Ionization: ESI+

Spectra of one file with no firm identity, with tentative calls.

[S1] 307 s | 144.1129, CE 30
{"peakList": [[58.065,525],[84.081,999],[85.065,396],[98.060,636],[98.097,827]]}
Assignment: Ion C6H14N3O+, likely [M+H]+ of C6H13N3O; structure open.

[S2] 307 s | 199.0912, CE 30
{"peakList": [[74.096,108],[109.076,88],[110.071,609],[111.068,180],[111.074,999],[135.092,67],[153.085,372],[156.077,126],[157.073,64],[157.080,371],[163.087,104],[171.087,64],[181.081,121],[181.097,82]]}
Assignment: Precursor loses H2O to 181.081, C2H2O to 157.080, CH2O2 to 153.085. The ion is C8H12N3O3+. What was isolated is the M+1 isotope of that ion.

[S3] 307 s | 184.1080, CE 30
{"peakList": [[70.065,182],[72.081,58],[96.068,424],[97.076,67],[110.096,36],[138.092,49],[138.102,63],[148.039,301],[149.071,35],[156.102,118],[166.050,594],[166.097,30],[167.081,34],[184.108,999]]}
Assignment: Precursor loses CH2O2 to 138.102. Ion C8H14N3O2+, likely [M+H]+ of C8H13N3O2; structure open.

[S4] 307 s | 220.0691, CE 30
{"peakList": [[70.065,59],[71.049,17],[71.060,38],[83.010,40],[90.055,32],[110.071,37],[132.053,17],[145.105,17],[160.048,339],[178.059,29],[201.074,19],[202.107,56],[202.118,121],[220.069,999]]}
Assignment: Precursor loses C2H4O2 to 160.048. Tentatively N-Acetylhistidine, CC(=O)NC(Cc1cnc[nH]1)C(=O)O (C8H11N3O3, [M+Na]+).
Ranked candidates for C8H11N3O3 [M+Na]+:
  N-Acetylhistidine, CC(=O)NC(Cc1cnc[nH]1)C(=O)O 0.53
  other 0.47

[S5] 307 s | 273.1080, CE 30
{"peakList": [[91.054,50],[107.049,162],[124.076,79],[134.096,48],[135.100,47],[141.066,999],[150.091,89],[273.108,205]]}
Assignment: Precursor loses C5H8O4 to 141.066. Assigned ions: 150.091 C9H12NO+, 141.066 C6H9N2O2+, 134.096 C9H12N+, 124.076 C7H10NO+, 107.049 C7H7O+, 91.054 C7H7+. Tentative composition C11H17N2O6+.

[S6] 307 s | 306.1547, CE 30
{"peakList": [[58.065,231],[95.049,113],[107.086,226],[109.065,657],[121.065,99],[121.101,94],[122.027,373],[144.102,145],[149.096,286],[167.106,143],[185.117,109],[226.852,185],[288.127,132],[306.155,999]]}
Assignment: Precursor loses C6H10O5 to 144.102. Tentative composition C13H24NO7+.

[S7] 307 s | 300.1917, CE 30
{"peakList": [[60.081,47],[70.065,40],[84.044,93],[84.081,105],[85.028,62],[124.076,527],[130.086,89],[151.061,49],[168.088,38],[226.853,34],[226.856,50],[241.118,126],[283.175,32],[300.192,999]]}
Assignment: Precursor loses C3H9N to 241.118. Ranked ion formulas (unconfirmed): C14H26N3O4+ (score 0.77, explains 71%). Top candidate: [M+H]+ of C14H25N3O4. Under C14H26N3O4+: main product ions: 241.118 C11H17N2O4+, 124.076 C7H10NO+, 84.081 C5H10N+, 84.044 C4H6NO+. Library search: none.

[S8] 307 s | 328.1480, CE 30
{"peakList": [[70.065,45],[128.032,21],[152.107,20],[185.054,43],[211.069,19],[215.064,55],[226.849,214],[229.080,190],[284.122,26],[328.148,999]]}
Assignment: Low-mass fragments fit 70.065 C4H8N+. Often a marker: 70.065 (proline immonium); isomers are possible. No formula scored well. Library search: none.

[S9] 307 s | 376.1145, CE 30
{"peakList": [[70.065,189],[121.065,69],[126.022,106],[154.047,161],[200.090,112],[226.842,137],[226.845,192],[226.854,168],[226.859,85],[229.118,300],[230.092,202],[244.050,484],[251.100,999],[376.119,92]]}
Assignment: Low-mass fragments fit 121.065 C8H9O+, 70.065 C4H8N+. Often a marker: 70.065 (proline immonium); isomers are possible. No formula scored well. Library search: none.

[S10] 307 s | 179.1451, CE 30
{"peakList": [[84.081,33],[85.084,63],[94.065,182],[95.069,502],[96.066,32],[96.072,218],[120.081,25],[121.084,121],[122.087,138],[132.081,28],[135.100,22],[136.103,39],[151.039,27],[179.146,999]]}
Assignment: The ion is C11H17N2+. What was isolated is the M+2 isotope of that ion.

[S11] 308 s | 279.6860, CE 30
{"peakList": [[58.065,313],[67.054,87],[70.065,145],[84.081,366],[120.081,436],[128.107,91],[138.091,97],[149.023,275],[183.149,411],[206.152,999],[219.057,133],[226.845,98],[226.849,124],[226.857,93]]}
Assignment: Low-mass fragments fit 70.065 C4H8N+, 67.054 C5H7+, 58.065 C3H8N+. No formula scored well. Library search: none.

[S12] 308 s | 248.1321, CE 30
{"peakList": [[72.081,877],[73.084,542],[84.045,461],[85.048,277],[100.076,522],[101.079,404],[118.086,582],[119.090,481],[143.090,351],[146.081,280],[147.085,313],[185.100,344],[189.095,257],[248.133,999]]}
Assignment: Precursor loses C5H7NO3 to 119.090. The ion is C10H19N2O5+. What was isolated is the M+1 isotope of that ion.

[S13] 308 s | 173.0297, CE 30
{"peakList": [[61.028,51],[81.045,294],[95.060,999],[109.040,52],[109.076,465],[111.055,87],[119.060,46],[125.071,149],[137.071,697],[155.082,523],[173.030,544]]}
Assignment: No formula scored well. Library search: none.

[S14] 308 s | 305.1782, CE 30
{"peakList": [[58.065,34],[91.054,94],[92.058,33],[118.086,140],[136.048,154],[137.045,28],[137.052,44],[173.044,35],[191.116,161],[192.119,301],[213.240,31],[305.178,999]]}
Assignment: Low-mass fragments fit 118.086 C5H12NO2+, 91.054 C7H7+, 58.065 C3H8N+. Often a marker: 91.054 (benzyl or tropylium); isomers are possible. No formula scored well. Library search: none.

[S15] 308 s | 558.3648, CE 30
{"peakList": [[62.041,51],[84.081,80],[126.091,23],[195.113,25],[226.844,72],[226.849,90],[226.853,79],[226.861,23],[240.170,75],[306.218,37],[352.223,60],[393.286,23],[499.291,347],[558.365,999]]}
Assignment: Precursor loses C3H9N to 499.291. Low-mass fragments fit 126.091 C7H12NO+, 84.081 C5H10N+. Often a marker: 84.081 (lysine or pipecolate immonium); isomers are possible. No formula scored well. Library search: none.

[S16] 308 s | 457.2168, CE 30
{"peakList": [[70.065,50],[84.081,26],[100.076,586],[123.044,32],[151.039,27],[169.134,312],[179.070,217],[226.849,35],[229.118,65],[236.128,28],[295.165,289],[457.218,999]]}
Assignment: Low-mass fragments fit 169.134 C9H17N2O+, 123.044 C7H7O2+, 100.076 C5H10NO+, 70.065 C4H8N+. No formula scored well. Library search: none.

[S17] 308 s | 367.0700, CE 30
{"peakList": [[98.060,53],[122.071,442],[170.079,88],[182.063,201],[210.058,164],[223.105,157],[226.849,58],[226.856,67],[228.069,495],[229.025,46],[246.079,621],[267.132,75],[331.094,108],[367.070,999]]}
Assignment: Precursor loses HCl to 331.094. Low-mass fragments fit 122.071 C6H8N3+, 98.060 C5H8NO+. No formula scored well. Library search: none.

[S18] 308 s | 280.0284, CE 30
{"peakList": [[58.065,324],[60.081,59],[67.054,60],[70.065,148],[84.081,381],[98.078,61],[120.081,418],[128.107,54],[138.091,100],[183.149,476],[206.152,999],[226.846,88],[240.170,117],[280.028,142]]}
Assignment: Low-mass fragments fit 70.065 C4H8N+, 67.054 C5H7+, 60.081 C3H10N+, 58.065 C3H8N+. No formula scored well. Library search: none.

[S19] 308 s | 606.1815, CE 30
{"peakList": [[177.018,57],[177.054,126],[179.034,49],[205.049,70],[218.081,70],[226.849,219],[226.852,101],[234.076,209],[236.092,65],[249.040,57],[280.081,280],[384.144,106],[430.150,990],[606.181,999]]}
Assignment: Precursor loses C6H8O6 to 430.150. Ranked ion formulas (unconfirmed): C28H32NO14+ (score 0.84, explains 85%). Under C28H32NO14+: fragments: 430.150 C22H24NO8+, 384.144 C21H22NO6+, 280.081 C13H14NO6+, 234.076 C12H12NO4+, 205.049 C11H9O4+, 177.054 C10H9O3+. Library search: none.

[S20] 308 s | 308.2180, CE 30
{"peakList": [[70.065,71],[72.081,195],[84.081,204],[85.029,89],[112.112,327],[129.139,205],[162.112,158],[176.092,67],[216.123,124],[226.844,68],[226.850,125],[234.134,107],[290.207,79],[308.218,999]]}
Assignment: Precursor loses H2O to 290.207. Fragments: 129.139 C7H17N2+, 112.112 C7H14N+, 84.081 C5H10N+, 72.081 C4H10N+. Ion C13H30N3O5+, likely [M+H]+ of C13H29N3O5; structure open.
Ranked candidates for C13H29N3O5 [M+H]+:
  NCCCNCCCCNCC(=O)C(O)C(O)C(O)CO (in silico) 0.13
  NCCCNCCCCNCC1(O)OCC(O)C(O)C1O (in silico) 0.05
  other 0.82

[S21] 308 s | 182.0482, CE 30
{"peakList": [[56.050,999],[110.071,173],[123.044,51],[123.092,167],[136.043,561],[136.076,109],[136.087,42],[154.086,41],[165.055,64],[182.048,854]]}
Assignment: Precursor loses CH2O2 to 136.043. Ranked ion formulas (unconfirmed): C5H12NO4S+ (score 0.64, explains 39%). Top candidate: [M+H]+ of C5H11NO4S. Under C5H12NO4S+: main product ions: 136.043 C4H10NO2S+, 56.050 C3H6N+. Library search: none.

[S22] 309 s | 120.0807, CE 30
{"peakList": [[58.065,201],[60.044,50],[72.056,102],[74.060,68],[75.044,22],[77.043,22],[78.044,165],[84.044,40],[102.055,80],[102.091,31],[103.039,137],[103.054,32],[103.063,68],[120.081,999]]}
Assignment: Precursor loses NH3 to 103.054. Tentative composition C8H10N+.

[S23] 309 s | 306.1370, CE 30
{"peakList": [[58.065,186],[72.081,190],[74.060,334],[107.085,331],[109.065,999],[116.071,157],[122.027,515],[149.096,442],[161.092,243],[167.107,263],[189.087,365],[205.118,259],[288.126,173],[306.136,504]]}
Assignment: Precursor loses H2O to 288.126. Low-mass fragments fit 167.107 C10H15O2+, 149.096 C10H13O+, 116.071 C5H10NO2+, 109.065 C7H9O+, 107.085 C8H11+, 74.060 C3H8NO+, 72.081 C4H10N+, 58.065 C3H8N+. Ranked ion formulas (unconfirmed): C13H24NO5S+ (score 0.42, explains 76%). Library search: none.

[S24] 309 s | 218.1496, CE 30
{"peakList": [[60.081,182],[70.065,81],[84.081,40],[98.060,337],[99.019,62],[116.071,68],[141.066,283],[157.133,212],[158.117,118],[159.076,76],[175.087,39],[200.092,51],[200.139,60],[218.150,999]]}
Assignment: Precursor loses H2O to 200.139, C3H9N to 159.076. Main product ions: 158.117 C8H16NO2+, 157.133 C8H17N2O+, 141.066 C6H9N2O2+, 98.060 C5H8NO+, 70.065 C4H8N+, 60.081 C3H10N+. Tentatively 1-carboxy-1-(trimethyl-l4-azaneyl)-4-ureidobutan-1-ylium, C[N+](C)(C)C(CCCNC(N)=O)C(=O)O or a related isomer (C9H20N3O3, [M]+).
Ranked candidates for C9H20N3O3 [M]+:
  1-carboxy-1-(trimethyl-l4-azaneyl)-4-ureidobutan-1-ylium, C[N+](C)(C)C(CCCNC(N)=O)C(=O)O 0.37
  other 0.63

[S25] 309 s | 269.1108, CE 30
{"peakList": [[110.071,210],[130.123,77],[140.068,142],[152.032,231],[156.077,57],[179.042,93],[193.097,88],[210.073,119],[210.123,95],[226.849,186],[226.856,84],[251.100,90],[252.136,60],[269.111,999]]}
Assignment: Precursor loses H2O to 251.100, C5H7NO3 to 140.068. Ion C10H18N2NaO5+, likely [M+Na]+ of C10H18N2O5; structure open. Another ion of the same compound would help confirm this.

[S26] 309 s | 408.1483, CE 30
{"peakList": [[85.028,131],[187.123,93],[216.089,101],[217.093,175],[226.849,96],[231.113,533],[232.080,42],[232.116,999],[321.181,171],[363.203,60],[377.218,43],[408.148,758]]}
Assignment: Precursor loses C6H8O6 to 232.116. Low-mass fragments fit 85.028 C4H5O2+. No formula scored well. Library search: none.

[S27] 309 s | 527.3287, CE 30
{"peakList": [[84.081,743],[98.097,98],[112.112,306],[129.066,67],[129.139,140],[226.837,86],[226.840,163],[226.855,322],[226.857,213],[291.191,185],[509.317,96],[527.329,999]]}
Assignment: Low-mass fragments fit 129.139 C7H17N2+, 129.066 C5H9N2O2+, 112.112 C7H14N+, 98.097 C6H12N+, 84.081 C5H10N+. Often a marker: 84.081 (lysine or pipecolate immonium); isomers are possible. No formula scored well. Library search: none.

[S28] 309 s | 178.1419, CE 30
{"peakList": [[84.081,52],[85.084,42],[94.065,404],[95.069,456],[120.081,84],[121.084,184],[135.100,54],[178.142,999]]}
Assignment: The ion is C11H17N2+. What was isolated is the M+1 isotope of that ion.

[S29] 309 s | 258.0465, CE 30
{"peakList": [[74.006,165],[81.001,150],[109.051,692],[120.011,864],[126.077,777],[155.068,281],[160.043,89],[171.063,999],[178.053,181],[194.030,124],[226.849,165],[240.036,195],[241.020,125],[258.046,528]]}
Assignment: Precursor loses NH3 to 241.020, H2O to 240.036, CH2O2 + H2O to 194.030. No formula scored well. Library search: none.
